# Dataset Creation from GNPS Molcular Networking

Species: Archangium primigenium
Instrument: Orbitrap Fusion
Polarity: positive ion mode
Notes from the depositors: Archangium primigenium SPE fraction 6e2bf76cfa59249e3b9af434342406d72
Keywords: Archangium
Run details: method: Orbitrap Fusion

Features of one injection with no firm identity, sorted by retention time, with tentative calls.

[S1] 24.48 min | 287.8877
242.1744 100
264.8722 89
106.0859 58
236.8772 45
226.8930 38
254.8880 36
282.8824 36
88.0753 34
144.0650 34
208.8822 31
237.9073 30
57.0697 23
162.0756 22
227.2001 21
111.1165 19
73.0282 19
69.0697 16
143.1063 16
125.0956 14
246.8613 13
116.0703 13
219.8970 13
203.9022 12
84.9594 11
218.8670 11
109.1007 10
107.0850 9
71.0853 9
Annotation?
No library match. No confident formula. Low-mass fragments fit 73.0282 C3H5O2+, 71.0853 C5H11+, 69.0697 C5H9+, 57.0697 C4H9+.

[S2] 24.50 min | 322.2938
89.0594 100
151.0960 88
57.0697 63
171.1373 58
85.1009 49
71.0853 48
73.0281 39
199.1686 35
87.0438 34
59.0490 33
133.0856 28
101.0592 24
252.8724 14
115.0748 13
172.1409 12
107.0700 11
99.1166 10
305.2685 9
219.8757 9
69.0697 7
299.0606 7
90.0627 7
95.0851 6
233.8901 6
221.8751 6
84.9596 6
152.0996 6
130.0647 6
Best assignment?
Tentatively 2-[2-(2-undecoxyethoxy)ethoxy]ethanol, CCCCCCCCCCCOCCOCCOCCO or a related isomer (C17H36O4, [M+NH4]+).
Peak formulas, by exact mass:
  305.2685: C17H37O4+ loss of NH3
  171.1373: C10H19O2+
  151.0960: C6H15O4+
  115.0748: C6H11O2+
  107.0700: C4H11O3+
  101.0592: C5H9O2+
  99.1166: C7H15+
  95.0851: C7H11+
  87.0438: C4H7O2+
  85.1009: C6H13+
  73.0281: C3H5O2+
  71.0853: C5H11+
  69.0697: C5H9+
  59.0490: C3H7O+
  57.0697: C4H9+

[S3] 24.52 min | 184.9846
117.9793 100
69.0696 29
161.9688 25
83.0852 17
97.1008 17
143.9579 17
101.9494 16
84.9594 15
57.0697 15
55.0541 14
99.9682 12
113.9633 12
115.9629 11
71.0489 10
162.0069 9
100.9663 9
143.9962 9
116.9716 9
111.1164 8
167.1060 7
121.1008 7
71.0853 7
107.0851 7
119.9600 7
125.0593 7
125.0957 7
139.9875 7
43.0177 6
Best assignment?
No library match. No confident formula. Low-mass fragments fit 43.0177 C2H3O+.

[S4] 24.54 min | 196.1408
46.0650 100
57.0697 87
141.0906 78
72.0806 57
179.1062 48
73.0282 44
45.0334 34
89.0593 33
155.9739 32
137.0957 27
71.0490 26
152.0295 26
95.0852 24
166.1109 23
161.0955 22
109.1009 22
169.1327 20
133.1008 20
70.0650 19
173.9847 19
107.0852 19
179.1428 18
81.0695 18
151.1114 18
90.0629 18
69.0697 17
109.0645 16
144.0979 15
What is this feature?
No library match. No confident formula. Low-mass fragments fit 72.0806 C4H10N+, 71.0490 C4H7O+, 70.0650 C4H8N+, 69.0697 C5H9+, 57.0697 C4H9+, 46.0650 C2H8N+, 45.0334 C2H5O+.

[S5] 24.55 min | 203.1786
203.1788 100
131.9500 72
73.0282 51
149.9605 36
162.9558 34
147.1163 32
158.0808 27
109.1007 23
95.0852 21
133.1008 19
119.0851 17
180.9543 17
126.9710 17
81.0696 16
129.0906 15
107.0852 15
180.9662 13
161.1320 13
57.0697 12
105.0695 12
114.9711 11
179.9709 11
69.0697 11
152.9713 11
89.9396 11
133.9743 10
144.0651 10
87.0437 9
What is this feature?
Ion formula C15H23+; adduct and structure open. Much of the strong signal is not assigned to this ion.

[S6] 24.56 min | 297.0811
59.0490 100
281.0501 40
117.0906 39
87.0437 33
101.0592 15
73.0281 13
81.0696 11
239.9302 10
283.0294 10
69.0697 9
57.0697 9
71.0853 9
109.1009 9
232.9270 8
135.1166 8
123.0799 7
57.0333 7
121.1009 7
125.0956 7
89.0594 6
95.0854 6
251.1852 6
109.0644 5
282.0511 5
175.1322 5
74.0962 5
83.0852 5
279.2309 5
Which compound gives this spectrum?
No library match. No confident formula. Low-mass fragments fit 101.0592 C5H9O2+, 95.0854 C7H11+, 89.0594 C4H9O2+, 87.0437 C4H7O2+, 81.0696 C6H9+, 74.0962 C4H12N+, 73.0281 C3H5O2+, 71.0853 C5H11+, 69.0697 C5H9+, 59.0490 C3H7O+, 57.0697 C4H9+, 57.0333 C3H5O+.

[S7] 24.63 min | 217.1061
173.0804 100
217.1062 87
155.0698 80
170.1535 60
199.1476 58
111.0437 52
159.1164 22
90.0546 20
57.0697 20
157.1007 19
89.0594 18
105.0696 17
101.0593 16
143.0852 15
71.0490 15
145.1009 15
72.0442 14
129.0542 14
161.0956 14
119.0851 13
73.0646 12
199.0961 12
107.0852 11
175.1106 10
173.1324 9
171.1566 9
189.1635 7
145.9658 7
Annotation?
Tentatively Lactone G (AA-DEG), O=C1CCCCC(=O)OCCOCCO1 or a related isomer (C10H16O5, [M+H]+).
Peak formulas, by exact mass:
  217.1062: C10H17O5+ precursor
  199.0961: C10H15O4+ loss of H2O
  173.0804: C8H13O4+ loss of C2H4O
  155.0698: C8H11O3+ loss of C2H6O2
  129.0542: C6H9O3+ loss of C4H8O2
  119.0851: C9H11+ loss of CH6O5
  111.0437: C6H7O2+
  107.0852: C8H11+
  105.0696: C8H9+
  101.0593: C5H9O2+
  89.0594: C4H9O2+
  73.0646: C4H9O+
  71.0490: C4H7O+
  57.0697: C4H9+
Ranked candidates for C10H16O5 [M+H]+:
  Lactone G (AA-DEG), O=C1CCCCC(=O)OCCOCCO1, p=25%
  not listed, p=75%

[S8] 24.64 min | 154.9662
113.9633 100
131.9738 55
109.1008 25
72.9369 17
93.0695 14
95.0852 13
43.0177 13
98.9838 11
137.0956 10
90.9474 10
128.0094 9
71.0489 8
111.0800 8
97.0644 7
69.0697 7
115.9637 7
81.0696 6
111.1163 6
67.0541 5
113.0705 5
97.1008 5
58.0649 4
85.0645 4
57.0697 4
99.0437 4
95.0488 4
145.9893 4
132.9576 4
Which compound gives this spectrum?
Probably not a sample metabolite as such: iron adduct ion, FeC4H5NO2+.

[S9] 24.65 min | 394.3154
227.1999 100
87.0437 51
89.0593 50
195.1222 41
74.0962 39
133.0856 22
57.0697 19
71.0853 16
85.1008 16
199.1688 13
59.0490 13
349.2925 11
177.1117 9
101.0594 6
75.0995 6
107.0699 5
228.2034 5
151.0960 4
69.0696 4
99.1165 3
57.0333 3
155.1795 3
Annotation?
Tentative composition C20H44NO6+.
Peak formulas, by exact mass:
  349.2925: C19H41O5+ loss of CH3NO
  199.1688: C12H23O2+
  195.1222: C8H19O5+
  177.1117: C8H17O4+
  151.0960: C6H15O4+
  133.0856: C6H13O3+
  107.0699: C4H11O3+
  101.0594: C5H9O2+
  89.0593: C4H9O2+
  87.0437: C4H7O2+
  85.1008: C6H13+
  71.0853: C5H11+
  59.0490: C3H7O+
  57.0697: C4H9+

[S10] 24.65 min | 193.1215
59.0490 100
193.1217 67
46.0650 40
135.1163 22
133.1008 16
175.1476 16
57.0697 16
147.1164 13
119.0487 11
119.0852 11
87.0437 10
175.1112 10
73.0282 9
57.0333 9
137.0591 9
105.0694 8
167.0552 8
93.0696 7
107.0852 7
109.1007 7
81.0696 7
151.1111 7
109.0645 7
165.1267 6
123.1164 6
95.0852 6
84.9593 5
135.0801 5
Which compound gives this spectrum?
Likely formula C12H16O2 ([M+H]+, ion C12H17O2+).
Peak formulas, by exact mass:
  193.1217: C12H17O2+ precursor
  175.1112: C12H15O+ loss of H2O
  165.1267: C11H17O+ loss of CO
  151.1111: C10H15O+ loss of C2H2O
  147.1164: C11H15+ loss of CH2O2
  137.0591: C8H9O2+ loss of C4H8
  135.1163: C10H15+ loss of C2H2O2
  135.0801: C9H11O+ loss of C3H6O
  133.1008: C10H13+ loss of C2H4O2
  123.1164: C9H15+ loss of C3H2O2
  119.0852: C9H11+ loss of C3H6O2
  119.0487: C8H7O+ loss of C4H10O
  109.1007: C8H13+ loss of C4H4O2
  109.0645: C7H9O+ loss of C5H8O
  107.0852: C8H11+ loss of C4H6O2
  105.0694: C8H9+ loss of C4H8O2
  95.0852: C7H11+ loss of C5H6O2
  93.0696: C7H9+
  87.0437: C4H7O2+
  81.0696: C6H9+
  73.0282: C3H5O2+
  59.0490: C3H7O+
  57.0697: C4H9+
  57.0333: C3H5O+

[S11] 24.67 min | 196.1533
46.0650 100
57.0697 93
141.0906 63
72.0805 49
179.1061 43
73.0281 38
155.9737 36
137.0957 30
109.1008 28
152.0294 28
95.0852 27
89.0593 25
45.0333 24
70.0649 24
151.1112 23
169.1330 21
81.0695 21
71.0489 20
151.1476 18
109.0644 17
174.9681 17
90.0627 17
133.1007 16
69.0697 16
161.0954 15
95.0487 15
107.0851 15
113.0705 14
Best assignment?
Tentative composition C8H22NO4+. This spectrum alone may not be enough to confirm it.

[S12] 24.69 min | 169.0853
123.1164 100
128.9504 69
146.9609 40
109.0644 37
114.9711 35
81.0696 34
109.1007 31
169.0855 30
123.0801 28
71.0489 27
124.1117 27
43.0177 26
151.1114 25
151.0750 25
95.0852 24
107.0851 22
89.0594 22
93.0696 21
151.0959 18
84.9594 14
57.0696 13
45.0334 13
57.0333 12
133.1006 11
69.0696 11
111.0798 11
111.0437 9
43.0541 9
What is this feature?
Likely formula C9H12O3 ([M+H]+, ion C9H13O3+).
Peak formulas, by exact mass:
  169.0855: C9H13O3+ precursor
  151.0750: C9H11O2+ loss of H2O
  123.0801: C8H11O+ loss of CH2O2
  111.0798: C7H11O+ loss of C2H2O2
  111.0437: C6H7O2+ loss of C3H6O
  109.0644: C7H9O+ loss of C2H4O2
  107.0851: C8H11+ loss of CH2O3
  95.0852: C7H11+ loss of C2H2O3
  93.0696: C7H9+ loss of C2H4O3
  89.0594: C4H9O2+ loss of C5H4O
  81.0696: C6H9+ loss of C3H4O3
  71.0489: C4H7O+ loss of C5H6O2
  69.0696: C5H9+
  57.0696: C4H9+
  57.0333: C3H5O+
  45.0334: C2H5O+
  43.0541: C3H7+
  43.0177: C2H3O+

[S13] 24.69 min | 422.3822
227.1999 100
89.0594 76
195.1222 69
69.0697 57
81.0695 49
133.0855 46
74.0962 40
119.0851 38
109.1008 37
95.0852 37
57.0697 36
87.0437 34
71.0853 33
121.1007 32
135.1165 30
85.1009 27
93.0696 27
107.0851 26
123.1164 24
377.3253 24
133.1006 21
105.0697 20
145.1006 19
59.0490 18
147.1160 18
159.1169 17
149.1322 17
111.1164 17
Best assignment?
Tentative composition C23H52NO5+. This spectrum alone may not be enough to confirm it.
Peak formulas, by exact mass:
  377.3253: C21H45O5+ loss of C2H7N
  227.1999: C14H27O2+
  195.1222: C8H19O5+
  159.1169: C12H15+
  149.1322: C11H17+
  147.1160: C11H15+
  145.1006: C11H13+
  135.1165: C10H15+
  133.1006: C10H13+
  123.1164: C9H15+
  121.1007: C9H13+
  119.0851: C9H11+
  111.1164: C8H15+
  109.1008: C8H13+
  107.0851: C8H11+
  105.0697: C8H9+
  95.0852: C7H11+
  93.0696: C7H9+
  87.0437: C4H7O2+
  85.1009: C6H13+
  81.0695: C6H9+
  71.0853: C5H11+
  69.0697: C5H9+
  59.0490: C3H7O+
  57.0697: C4H9+

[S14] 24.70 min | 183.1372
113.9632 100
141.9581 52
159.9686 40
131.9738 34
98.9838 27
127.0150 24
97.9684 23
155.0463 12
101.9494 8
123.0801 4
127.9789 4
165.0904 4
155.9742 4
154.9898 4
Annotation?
Likely formula C11H18O2 ([M+H]+, ion C11H19O2+). Much of the strong signal is not assigned to this ion.

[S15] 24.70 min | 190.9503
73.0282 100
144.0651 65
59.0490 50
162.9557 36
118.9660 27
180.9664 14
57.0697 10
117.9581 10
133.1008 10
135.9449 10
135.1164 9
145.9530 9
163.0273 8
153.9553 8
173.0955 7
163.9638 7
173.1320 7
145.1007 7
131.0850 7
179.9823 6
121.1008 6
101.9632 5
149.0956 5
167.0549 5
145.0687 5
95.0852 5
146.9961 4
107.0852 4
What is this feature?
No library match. No confident formula. Losses from the precursor: CO to 162.9557.

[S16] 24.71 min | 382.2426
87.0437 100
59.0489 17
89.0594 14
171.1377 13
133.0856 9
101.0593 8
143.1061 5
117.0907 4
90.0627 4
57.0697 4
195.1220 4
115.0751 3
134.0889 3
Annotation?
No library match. Tentative formulas, best first: C17H36NO8+ (83% of fragment height). Low-mass fragments fit 171.1377 C10H19O2+, 133.0856 C6H13O3+, 101.0593 C5H9O2+, 89.0594 C4H9O2+, 87.0437 C4H7O2+, 59.0489 C3H7O+.

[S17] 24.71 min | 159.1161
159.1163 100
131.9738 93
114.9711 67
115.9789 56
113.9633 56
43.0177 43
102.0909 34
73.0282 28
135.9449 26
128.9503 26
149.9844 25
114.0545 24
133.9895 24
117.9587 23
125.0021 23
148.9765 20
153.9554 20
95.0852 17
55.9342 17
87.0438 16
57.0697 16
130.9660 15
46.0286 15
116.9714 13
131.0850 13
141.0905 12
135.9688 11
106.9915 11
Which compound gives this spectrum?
Tentative composition C12H15+. This spectrum alone may not be enough to confirm it. Much of the strong signal is not assigned to this ion.

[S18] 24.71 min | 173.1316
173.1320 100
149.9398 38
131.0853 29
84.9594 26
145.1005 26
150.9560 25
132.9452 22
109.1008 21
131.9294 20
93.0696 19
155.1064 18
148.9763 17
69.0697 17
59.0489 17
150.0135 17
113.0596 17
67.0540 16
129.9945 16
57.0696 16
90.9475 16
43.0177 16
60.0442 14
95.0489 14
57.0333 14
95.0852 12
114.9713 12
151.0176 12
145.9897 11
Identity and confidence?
Tentative composition C13H17+. This ion alone may not settle the call.

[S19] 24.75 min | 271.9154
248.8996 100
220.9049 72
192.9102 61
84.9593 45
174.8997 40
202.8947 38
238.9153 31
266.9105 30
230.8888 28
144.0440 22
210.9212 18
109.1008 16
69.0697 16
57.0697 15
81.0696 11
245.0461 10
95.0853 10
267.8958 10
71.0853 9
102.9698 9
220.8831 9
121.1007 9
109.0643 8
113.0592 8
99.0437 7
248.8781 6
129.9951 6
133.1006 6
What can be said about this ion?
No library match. No confident formula. Low-mass fragments fit 71.0853 C5H11+, 69.0697 C5H9+, 57.0697 C4H9+.
